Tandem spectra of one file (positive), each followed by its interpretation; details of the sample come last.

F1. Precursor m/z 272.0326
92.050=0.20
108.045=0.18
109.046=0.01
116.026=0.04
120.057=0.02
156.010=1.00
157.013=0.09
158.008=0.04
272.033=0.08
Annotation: Low-mass fragments fit 108.045 C6H6NO+, 92.050 C6H6N+. Formula candidates: C9H10N3O5S+, score 0.09. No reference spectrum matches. Eluted at 2.7 min.

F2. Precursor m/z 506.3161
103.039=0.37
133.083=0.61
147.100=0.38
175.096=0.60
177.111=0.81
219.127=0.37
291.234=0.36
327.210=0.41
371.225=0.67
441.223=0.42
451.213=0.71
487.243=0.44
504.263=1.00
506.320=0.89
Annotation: Low-mass fragments fit 103.039 C4H7O3+. No formula scored well. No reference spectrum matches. Eluted at 2.9 min.

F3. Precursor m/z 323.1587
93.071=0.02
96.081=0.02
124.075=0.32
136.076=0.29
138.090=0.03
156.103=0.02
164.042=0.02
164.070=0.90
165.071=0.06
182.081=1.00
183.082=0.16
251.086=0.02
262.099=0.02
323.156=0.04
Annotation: Main product ions: 182.081 C9H12NO3+, 164.070 C9H10NO2+, 136.076 C8H10NO+, 124.075 C7H10NO+. Best ion formula, uncertain: C16H23N2O5+. Eluted at 3.0 min.

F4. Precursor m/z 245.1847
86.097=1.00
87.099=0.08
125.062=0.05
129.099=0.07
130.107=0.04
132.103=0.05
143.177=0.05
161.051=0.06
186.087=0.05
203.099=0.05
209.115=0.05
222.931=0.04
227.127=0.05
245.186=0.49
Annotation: Likely formula C12H24N2O3 ([M+H]+, ion C12H25N2O3+). Class: Carboxylic acids and derivatives. This scan alone may not settle the call. Eluted at 2.4 min.
Ranked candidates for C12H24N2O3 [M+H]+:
- Leucylleucine, CC(C)CC(N)C(=O)NC(CC(C)C)C(=O)O, p=21%
- H-Leu-Ile-OH, CCC(C)C(NC(=O)C(N)CC(C)C)C(=O)O, p=6%
- H-Ile-Leu-OH, CCC(C)C(N)C(=O)NC(CC(C)C)C(=O)O, p=3%
- not listed, p=70%

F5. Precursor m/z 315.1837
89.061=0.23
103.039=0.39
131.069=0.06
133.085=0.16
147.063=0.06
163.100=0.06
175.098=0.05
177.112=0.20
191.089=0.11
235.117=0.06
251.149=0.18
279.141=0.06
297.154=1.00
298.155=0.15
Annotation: Probably not a sample metabolite as such: magnesium adduct ion, MgC15H31O3S+. Eluted at 2.4 min.

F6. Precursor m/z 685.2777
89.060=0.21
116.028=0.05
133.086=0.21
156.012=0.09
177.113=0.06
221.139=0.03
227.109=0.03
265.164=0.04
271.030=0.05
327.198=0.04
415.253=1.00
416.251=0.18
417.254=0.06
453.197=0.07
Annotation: Low-mass fragments fit 133.086 C6H13O3+, 89.060 C4H9O2+. Often a marker: 133.086 (polyethylene glycol unit), 89.060 (polyethylene glycol unit); isomers are possible. No formula scored well. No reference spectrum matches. Eluted at 2.8 min.

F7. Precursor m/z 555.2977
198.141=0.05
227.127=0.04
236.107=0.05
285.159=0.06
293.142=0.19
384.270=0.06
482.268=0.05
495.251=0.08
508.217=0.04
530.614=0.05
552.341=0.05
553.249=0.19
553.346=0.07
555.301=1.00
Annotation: Best ion formula, uncertain: C23H48NaO13+. Another ion of the same compound would help confirm this. Eluted at 3.0 min.

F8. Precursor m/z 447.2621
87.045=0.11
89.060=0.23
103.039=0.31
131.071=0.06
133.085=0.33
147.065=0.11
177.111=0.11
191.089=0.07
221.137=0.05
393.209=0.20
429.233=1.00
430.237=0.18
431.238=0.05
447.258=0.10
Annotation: Low-mass fragments fit 131.071 C6H11O3+, 103.039 C4H7O3+, 89.060 C4H9O2+, 87.045 C4H7O2+. Often a marker: 89.060 (polyethylene glycol unit); isomers are possible. No formula scored well. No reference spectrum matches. Eluted at 2.8 min.

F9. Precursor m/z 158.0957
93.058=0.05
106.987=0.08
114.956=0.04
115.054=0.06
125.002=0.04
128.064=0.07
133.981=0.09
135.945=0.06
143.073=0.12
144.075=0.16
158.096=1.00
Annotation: The ion is C11H12N+. This scan alone may not settle the call. Eluted at 2.5 min.

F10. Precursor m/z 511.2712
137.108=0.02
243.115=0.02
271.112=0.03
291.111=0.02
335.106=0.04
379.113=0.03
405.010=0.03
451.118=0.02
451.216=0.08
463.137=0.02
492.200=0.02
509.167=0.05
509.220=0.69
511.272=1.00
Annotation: Best ion formula, uncertain: C21H44NaO12+. Another ion of the same compound would help confirm this. Eluted at 2.9 min.

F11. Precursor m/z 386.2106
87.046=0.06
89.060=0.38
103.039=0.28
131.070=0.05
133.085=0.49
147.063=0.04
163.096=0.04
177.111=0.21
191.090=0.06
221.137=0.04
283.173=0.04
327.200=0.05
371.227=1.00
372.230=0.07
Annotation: Probably not a sample metabolite as such: magnesium adduct ion, MgC13H34N2O9+. Eluted at 2.7 min.

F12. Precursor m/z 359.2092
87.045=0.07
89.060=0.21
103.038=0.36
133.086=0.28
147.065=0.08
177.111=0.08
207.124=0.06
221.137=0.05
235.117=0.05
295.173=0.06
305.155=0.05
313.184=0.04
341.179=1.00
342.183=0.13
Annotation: Probably not a sample metabolite as such: magnesium adduct ion, MgC17H35O4S+. Eluted at 2.5 min.

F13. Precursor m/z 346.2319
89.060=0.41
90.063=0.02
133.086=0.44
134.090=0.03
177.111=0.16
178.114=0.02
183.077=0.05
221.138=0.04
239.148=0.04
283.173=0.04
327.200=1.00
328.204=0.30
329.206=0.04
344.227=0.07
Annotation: Low-mass fragments fit 133.086 C6H13O3+, 89.060 C4H9O2+. Often a marker: 133.086 (polyethylene glycol unit), 89.060 (polyethylene glycol unit); isomers are possible. No formula scored well. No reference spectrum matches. Eluted at 2.5 min.

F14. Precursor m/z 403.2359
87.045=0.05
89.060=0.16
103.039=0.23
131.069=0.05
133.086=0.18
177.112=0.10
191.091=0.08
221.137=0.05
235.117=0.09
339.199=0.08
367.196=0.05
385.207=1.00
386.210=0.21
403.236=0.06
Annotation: Probably not a sample metabolite as such: magnesium adduct ion, MgC14H36N4O6Na+. Eluted at 2.7 min.

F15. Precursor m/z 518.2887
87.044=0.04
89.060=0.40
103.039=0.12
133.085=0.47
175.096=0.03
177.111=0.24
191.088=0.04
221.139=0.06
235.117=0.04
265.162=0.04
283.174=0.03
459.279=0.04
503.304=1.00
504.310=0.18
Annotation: Low-mass fragments fit 103.039 C4H7O3+, 89.060 C4H9O2+. Often a marker: 89.060 (polyethylene glycol unit); isomers are possible. No formula scored well. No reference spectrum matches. Eluted at 3.0 min.

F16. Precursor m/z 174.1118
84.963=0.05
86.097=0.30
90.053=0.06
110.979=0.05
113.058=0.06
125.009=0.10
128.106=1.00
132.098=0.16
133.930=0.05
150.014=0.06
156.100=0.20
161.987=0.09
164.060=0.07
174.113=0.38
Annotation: Mass differences fit CH2O2 to 128.106. Likely formula C8H15NO3 ([M+H]+, ion C8H16NO3+). Class: Carboxylic acids and derivatives. This scan alone may not settle the call. Eluted at 2.6 min.
Ranked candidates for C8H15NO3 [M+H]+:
- N-acetyl-l-leucine, CC(=O)NC(CC(C)C)C(=O)O, p=42%
- N-Acetyl-allo-isoleucine, CCC(C)C(NC(C)=O)C(=O)O, p=8%
- N-acetyl-d-norleucine, CCCCC(NC(C)=O)C(=O)O, p=3%
- not listed, p=47%

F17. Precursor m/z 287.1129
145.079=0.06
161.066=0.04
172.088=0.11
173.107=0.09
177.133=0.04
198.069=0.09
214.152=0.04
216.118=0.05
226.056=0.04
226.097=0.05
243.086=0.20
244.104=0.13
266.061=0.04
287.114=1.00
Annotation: Main product ions: 243.086 C12H11N4O2+, 226.097 C13H12N3O+, 173.107 C11H13N2+, 161.066 C4H9N4O3+. [M+H]+ of C14H14N4O3; best candidate, uncertain: 10-(2-hydroxyethyl)-7,8-dimethylbenzo[g]pteridine-2,4-dione, Cc1cc2nc3c(=O)[nH]c(=O)nc-3n(CCO)c2cc1C. Eluted at 2.8 min.

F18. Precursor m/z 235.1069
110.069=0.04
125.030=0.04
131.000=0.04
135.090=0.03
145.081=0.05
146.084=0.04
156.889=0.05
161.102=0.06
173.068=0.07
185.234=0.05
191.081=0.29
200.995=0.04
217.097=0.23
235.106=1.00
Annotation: Likely formula C12H14N2O3 ([M+H]+, ion C12H15N2O3+). Eluted at 3.0 min.

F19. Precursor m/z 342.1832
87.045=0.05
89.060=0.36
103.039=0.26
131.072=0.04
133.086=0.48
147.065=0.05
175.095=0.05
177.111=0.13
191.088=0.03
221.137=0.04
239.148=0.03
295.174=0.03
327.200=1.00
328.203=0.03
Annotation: Probably not a sample metabolite as such: magnesium adduct ion, MgC18H28N3S+. Eluted at 2.5 min.

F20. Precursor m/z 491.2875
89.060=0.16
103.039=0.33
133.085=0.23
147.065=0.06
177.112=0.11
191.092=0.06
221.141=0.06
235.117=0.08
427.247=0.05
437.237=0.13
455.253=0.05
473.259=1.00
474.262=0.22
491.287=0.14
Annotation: Low-mass fragments fit 103.039 C4H7O3+, 89.060 C4H9O2+. Often a marker: 89.060 (polyethylene glycol unit); isomers are possible. No formula scored well. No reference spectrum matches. Eluted at 2.9 min.

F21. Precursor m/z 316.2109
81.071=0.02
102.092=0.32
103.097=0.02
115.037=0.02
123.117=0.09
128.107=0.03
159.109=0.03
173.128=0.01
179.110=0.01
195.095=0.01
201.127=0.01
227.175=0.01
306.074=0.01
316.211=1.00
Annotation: Best ion formula, uncertain: C16H30NO5+. The call may need more than this one scan. Eluted at 2.6 min.

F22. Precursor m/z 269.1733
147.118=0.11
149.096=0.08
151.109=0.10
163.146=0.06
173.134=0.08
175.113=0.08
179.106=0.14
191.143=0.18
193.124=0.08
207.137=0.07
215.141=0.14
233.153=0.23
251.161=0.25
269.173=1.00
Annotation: Mass differences fit 2 H2O to 233.153, 3 H2O to 215.141. Main product ions: 233.153 C15H21O2+, 215.141 C15H19O+, 207.137 C13H19O2+, 191.143 C13H19O+, 179.106 C11H15O2+, 149.096 C10H13O+. Likely formula C15H24O4 ([M+H]+, ion C15H25O4+). Eluted at 2.7 min.

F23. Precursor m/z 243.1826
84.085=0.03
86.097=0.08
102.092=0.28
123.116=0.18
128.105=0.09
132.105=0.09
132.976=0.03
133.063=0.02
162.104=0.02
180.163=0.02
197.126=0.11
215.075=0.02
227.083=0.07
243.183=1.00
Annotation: Low-mass fragments fit 123.116 C9H15+, 86.097 C5H12N+. Often a marker: 86.097 (leucine or isoleucine immonium); isomers are possible. No formula scored well. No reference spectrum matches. Eluted at 2.6 min.

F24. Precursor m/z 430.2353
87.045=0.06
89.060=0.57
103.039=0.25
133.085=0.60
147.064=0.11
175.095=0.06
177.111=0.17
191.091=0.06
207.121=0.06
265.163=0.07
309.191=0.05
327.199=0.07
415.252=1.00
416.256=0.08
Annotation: Low-mass fragments fit 103.039 C4H7O3+, 89.060 C4H9O2+. Often a marker: 89.060 (polyethylene glycol unit); isomers are possible. No formula scored well. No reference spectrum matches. Eluted at 2.8 min.

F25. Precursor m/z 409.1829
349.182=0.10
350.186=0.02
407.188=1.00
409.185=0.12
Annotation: The ion is C16H34KO9+. Another ion of the same compound would help confirm this. Much of the strong signal is not assigned to this ion. Eluted at 2.7 min.

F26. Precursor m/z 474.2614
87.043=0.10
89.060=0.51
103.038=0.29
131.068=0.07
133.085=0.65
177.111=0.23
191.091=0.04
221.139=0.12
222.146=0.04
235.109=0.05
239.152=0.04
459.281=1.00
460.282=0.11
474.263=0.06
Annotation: Low-mass fragments fit 103.038 C4H7O3+, 89.060 C4H9O2+, 87.043 C4H7O2+. Often a marker: 89.060 (polyethylene glycol unit); isomers are possible. No formula scored well. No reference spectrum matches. Eluted at 2.9 min.

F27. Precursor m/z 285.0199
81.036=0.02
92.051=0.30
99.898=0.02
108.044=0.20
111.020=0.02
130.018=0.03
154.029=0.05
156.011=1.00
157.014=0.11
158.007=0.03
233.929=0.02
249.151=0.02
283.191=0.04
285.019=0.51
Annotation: [M+H]+ of C10H9ClN4O2S; best candidate, uncertain: Sulfachloropyridazine, Nc1ccc(S(=O)(=O)Nc2ccc(Cl)nn2)cc1. Class: Benzene and substituted derivatives. This scan alone may not settle the call. Eluted at 3.0 min.
Ranked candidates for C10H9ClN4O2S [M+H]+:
- Sulfachloropyridazine, Nc1ccc(S(=O)(=O)Nc2ccc(Cl)nn2)cc1, p=54%
- Sulfaclozine, Nc1ccc(S(=O)(=O)Nc2cncc(Cl)n2)cc1, p=32%
- sulfachlorpyrazine, Nc1ccc(S(=O)(=O)Nc2cnc(Cl)cn2)cc1, p=3%
- not listed, p=11%

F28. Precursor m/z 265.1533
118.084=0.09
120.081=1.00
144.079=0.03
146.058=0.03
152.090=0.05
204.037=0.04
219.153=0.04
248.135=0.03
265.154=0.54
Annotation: Likely formula C14H20N2O3 ([M+H]+, ion C14H21N2O3+). This scan alone may not settle the call. Eluted at 2.4 min.
Ranked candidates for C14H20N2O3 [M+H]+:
- Phenylalanylvaline, CC(C)C(NC(=O)C(N)Cc1ccccc1)C(=O)O, p=15%
- not listed, p=85%

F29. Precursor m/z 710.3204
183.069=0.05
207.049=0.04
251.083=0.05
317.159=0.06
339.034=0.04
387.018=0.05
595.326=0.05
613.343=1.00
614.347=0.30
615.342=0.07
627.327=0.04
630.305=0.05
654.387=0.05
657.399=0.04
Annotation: Formula candidates: C35H52NO12S+, score 0.11. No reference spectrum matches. Eluted at 2.9 min.

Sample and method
Organism: Homo sapiens
Mass spectrometer: maXis impact HD
Preparation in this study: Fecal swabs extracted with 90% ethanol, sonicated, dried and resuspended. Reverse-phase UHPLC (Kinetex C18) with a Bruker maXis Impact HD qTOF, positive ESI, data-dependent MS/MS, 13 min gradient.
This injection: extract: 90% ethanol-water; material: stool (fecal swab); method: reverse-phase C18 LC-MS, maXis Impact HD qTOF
Study: American Gut Phase 1 - Metabolomics
MassIVE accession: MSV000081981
